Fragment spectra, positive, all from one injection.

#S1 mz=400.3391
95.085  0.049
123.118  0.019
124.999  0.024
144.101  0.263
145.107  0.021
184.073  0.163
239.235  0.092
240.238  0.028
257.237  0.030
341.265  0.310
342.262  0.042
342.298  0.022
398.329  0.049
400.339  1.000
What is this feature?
Losses from the precursor: C3H9N to 341.265. Small ions: 123.118 C9H15+, 95.085 C7H11+. No formula scored well. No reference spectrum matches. tR 6.0 min.

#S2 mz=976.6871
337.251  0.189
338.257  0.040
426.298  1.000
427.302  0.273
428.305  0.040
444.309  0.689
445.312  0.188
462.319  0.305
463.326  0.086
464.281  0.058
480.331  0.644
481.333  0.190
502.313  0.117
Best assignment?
Tentatively Ala-CA, CC(NC(=O)CCC(C)C1CCC2C3C(O)CC4CC(O)CCC4(C)C3CC(O)C12C)C(=O)O or a related isomer (C27H45NO6, [2M+NH4]+). This ion alone may not settle the call. tR 4.8 min.

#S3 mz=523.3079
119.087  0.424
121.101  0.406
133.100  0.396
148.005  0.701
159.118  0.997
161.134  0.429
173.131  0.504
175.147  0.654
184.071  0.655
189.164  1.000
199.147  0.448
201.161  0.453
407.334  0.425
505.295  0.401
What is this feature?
Losses from the precursor: H2O to 505.295. Small ions: 159.118 C12H15+, 121.101 C9H13+, 119.087 C9H11+. No formula scored well. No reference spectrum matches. tR 5.2 min.

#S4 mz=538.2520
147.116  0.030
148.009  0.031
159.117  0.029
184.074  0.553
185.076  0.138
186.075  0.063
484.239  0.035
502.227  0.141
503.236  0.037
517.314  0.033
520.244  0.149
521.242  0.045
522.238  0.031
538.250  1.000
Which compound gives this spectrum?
Losses from the precursor: H2O to 520.244. Small ions: 159.117 C12H15+. Candidate ion formulas, none certain: C27H37N3NaO7+ 0.23. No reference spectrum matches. tR 4.7 min.

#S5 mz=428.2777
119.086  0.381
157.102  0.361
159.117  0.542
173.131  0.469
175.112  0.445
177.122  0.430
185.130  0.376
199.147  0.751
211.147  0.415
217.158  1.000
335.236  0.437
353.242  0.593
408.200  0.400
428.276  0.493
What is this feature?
Small ions: 159.117 C12H15+, 157.102 C12H13+, 119.086 C9H11+. No formula scored well. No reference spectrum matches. tR 5.4 min.

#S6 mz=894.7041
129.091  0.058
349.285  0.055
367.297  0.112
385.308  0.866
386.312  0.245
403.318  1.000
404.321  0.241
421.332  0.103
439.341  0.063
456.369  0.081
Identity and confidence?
Best ion formula, uncertain: C52H96NO10+. This ion alone may not settle the call. tR 4.9 min.

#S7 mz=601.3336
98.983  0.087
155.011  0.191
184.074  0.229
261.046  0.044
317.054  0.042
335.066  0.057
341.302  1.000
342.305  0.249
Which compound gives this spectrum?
Fragments: 341.302 C21H41O3+, 98.983 H4O4P+. Likely the lipid LPI 18:0 (C27H53O12P, [M+H]+). tR 6.7 min.

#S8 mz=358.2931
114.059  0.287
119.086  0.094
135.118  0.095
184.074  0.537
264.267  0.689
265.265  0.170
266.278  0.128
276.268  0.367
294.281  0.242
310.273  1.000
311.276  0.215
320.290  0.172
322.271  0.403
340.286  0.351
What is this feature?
Losses from the precursor: 2 H2O to 322.271. Small ions: 135.118 C10H15+, 119.086 C9H11+. Candidate ion formulas, none certain: C20H40NO4+ 0.93. The first would be C20H39NO4 as [M+H]+. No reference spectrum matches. tR 5.7 min.

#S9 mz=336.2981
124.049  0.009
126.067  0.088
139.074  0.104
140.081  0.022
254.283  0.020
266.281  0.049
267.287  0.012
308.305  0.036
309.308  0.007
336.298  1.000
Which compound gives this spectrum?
Losses from the precursor: CO to 308.305. Likely formula C20H37N3O ([M+H]+, ion C20H38N3O+). tR 6.3 min.

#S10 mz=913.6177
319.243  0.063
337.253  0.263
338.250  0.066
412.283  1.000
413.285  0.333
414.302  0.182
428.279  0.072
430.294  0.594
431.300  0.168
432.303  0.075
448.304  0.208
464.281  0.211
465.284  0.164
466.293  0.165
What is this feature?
Best ion formula, uncertain: C52H85N2O11+. tR 4.8 min.

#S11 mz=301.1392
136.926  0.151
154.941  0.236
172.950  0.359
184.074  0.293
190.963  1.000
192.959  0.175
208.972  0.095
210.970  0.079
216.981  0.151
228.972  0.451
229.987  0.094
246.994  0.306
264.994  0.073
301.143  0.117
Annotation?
Best ion formula, uncertain: C16H22NaO4+. This scan alone may not settle the call. Much of the strong signal is not assigned to this ion. tR 6.4 min.

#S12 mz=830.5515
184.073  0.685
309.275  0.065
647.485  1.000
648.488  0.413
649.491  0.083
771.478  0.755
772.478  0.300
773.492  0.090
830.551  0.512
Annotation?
Losses from the precursor: C3H9N to 771.478. Peaks explained: 772.478 C38H72NNaO11P+, 771.478 C39H73NaO11P+. Likely the lipid PC 34:1;O3 (C42H82NO11P, [M+Na]+). tR 6.7 min.

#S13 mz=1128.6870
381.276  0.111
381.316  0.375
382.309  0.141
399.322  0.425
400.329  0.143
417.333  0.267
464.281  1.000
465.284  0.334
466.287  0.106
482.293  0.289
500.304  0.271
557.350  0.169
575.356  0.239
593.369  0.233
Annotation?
Likely formula C29H49NO7S ([2M+NH4]+, ion C58H102N3O14S2+). This ion alone may not settle the call. tR 4.7 min.

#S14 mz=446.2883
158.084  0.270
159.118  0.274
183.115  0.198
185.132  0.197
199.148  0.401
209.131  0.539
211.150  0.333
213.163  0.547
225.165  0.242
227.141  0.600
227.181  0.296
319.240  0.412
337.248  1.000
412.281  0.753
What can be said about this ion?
Likely formula C26H43NO7 ([M+H-2H2O]+, ion C26H40NO5+). Class: Steroids and steroid derivatives. tR 4.5 min.

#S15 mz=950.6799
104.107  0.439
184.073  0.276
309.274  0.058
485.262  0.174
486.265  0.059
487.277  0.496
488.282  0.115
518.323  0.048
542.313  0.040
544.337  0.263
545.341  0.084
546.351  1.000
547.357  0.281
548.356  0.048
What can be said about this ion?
Best ion formula, uncertain: C54H97NO10P+. tR 6.6 min.

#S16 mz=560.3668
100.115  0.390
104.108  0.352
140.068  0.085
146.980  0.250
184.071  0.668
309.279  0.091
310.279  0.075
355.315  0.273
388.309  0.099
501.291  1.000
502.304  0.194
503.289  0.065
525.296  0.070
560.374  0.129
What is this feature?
Losses from the precursor: C3H9N to 501.291. Likely the lipid LPC 19:0 (C27H56NO7P, [M+Na]+). tR 6.7 min.

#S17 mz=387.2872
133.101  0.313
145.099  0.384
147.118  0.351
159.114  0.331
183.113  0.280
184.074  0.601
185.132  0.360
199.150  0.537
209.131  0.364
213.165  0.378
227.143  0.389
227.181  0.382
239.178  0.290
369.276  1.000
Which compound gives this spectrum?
Losses from the precursor: H2O to 369.276. Small ions: 147.118 C11H15+, 133.101 C10H13+. No formula scored well. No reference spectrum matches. tR 5.7 min.

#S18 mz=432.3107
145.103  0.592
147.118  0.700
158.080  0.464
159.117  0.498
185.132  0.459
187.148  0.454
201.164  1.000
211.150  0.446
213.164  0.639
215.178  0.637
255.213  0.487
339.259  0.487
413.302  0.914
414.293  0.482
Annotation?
Tentatively Glycoursodeoxycholic acid, CC(CCC(=O)NCC(=O)O)C1CCC2C3C(O)CC4CC(O)CCC4(C)C3CCC12C or a related isomer (C26H43NO5, [M+H-H2O]+). This ion alone may not settle the call. tR 5.3 min.

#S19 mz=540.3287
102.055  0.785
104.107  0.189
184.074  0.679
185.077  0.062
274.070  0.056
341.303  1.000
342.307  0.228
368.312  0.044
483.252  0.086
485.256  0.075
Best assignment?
Likely formula C25H50NO9P ([M+H]+, ion C25H51NO9P+). Class: Glycerophospholipids. tR 6.5 min.
Possible structures for C25H50NO9P [M+H]+ (probability): CCCCCCCCCCCCCCCCCC(=O)OCC(O)COP(=O)(O)OCC(N)C(=O)OC (10%); CCCCCCCCCCCCCCCCCC(=O)OCC(O)COP(=O)(O)OCC(NC)C(=O)O (4%); CCCCCCCCCCCCCCCCCC(=O)OCC(O)COP(=O)(O)OC(C)C(N)C(=O)O (4%); not listed (82%)

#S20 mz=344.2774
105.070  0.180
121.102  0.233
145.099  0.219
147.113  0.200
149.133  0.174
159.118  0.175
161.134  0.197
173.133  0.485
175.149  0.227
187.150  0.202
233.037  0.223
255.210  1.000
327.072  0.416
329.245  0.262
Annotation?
Ion formula C19H38NO4+; adduct and structure open. This scan alone may not settle the call. tR 5.1 min.

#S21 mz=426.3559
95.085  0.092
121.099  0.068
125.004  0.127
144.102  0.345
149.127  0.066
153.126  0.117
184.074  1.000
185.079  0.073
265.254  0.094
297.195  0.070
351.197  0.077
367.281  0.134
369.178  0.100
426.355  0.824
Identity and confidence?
Losses from the precursor: C3H9N to 367.281. Candidate ion formulas, none certain: C25H48NO4+ 0.61. The first would be C25H47NO4 as [M+H]+. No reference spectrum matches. tR 6.2 min.

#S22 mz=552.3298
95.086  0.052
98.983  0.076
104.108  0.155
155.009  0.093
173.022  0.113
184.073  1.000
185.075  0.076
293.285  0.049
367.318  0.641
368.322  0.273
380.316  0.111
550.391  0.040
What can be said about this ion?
Tentatively the lipid LPS 20:1 (C26H50NO9P, [M+H]+). tR 6.7 min.

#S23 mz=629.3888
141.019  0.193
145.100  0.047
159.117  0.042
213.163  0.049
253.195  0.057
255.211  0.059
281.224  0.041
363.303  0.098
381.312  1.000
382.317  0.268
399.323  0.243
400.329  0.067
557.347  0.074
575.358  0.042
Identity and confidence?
Likely formula C33H56O11 ([M+H]+, ion C33H57O11+). Much of the strong signal is not assigned to this ion. tR 4.7 min.

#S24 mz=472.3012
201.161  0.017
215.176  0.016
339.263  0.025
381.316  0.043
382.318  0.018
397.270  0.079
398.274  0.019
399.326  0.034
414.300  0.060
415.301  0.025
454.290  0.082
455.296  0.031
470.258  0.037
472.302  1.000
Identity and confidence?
Losses from the precursor: H2O to 454.290, C2H5NO2 to 397.270. Tentatively glycodeoxycholic acid, CC(CCC(=O)NCC(=O)O)C1CCC2C3CCC4CC(O)CCC4(C)C3CC(O)C12C (C26H43NO5, [M+Na]+). tR 5.1 min.
Possible structures for C26H43NO5 [M+Na]+ (probability): glycodeoxycholic acid, CC(CCC(=O)NCC(=O)O)C1CCC2C3CCC4CC(O)CCC4(C)C3CC(O)C12C (59%); CC(CCC(=O)NCC(=O)O)C1CCC2C3C(O)CC4CCCCC4(C)C3CC(O)C12C (in silico) (3%); not listed (38%)

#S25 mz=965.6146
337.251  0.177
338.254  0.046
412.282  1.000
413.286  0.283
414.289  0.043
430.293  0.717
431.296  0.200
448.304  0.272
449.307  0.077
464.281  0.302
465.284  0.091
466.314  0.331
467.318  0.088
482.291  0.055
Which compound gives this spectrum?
Likely formula C27H46O5S ([2M+H]+, ion C54H93O10S2+). This ion alone may not settle the call. tR 4.6 min.

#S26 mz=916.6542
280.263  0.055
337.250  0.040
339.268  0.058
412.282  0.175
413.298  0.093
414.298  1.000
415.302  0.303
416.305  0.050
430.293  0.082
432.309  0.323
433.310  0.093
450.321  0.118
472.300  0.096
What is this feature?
Best ion formula, uncertain: C52H90N3O10+. This ion alone may not settle the call. tR 5.2 min.

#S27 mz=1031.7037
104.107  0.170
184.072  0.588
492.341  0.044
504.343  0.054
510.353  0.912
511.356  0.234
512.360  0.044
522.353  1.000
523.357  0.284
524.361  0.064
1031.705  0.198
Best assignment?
Best ion formula, uncertain: C49H106N2NaO14P2+. This ion alone may not settle the call. tR 6.1 min.

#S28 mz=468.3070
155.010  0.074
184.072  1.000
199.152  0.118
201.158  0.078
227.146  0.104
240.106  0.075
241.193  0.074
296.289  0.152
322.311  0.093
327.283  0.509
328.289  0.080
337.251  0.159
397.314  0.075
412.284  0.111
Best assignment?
Fragment formulas: 412.284 C19H43NO6P+, 337.251 C17H38O4P+, 322.311 C21H40NO+, 241.193 C18H25+, 155.010 C3H8O5P+. Best ion formula, uncertain: C22H47NO7P+. Class: Glycerophospholipids. tR 6.2 min.

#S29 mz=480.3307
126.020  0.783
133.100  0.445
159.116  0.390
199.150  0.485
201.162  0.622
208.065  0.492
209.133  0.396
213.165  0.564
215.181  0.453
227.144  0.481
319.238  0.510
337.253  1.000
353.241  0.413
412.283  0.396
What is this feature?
Main product ions: 337.253 C24H33O+, 213.165 C16H21+, 201.162 C15H21+. Best ion formula, uncertain: C27H46NO6+. Class: Steroids and steroid derivatives. tR 4.9 min.

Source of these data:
Source given for the study: animalia
Instrument: maXis
Preparation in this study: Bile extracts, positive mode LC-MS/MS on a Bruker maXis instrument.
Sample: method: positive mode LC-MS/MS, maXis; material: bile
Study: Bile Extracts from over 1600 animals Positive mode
